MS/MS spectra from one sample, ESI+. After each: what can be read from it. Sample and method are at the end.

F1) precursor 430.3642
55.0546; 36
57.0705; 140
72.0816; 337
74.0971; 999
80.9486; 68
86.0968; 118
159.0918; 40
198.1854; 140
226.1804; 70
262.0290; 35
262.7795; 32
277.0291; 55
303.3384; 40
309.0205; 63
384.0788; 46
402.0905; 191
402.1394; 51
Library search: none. No confident formula. Small ions: 86.0968 C5H12N+, 74.0971 C4H12N+, 57.0705 C4H9+. It comes off at 4.5 min.

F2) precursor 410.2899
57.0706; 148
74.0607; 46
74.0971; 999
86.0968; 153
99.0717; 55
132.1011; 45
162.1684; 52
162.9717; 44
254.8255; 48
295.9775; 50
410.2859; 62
Tentatively the lipid FA 19:2 amide of aspartic acid (C23H39NO5, [M+H]+). Confidence 0.68. It comes off at 4.5 min.
Peaks: 57.0706 = C4H9+; 74.0607 = C3H8NO+; 74.0971 = C4H12N+; 86.0968 = C5H12N+

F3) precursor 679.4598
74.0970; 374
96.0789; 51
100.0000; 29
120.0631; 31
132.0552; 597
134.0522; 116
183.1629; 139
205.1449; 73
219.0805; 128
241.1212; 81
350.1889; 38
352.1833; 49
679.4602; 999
[M+Na]+ of C33H68O12, probably PPG (11), CC(O)COC(C)COC(C)COC(C)COC(C)COC(C)COC(C)COC(C)COC(C)COC(C)COC(C)CO. This ion alone may not settle the call. Confidence 0.72. It comes off at 4.5 min.
Peaks: 219.0805 = C16H11O+; 679.4602 = C33H68NaO12+ (precursor)

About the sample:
Organism or sample type: Bacillus subtilis
Sample: treatment: asulam
Project: ChemProp2-Xenobiotic Metabolism
Keywords: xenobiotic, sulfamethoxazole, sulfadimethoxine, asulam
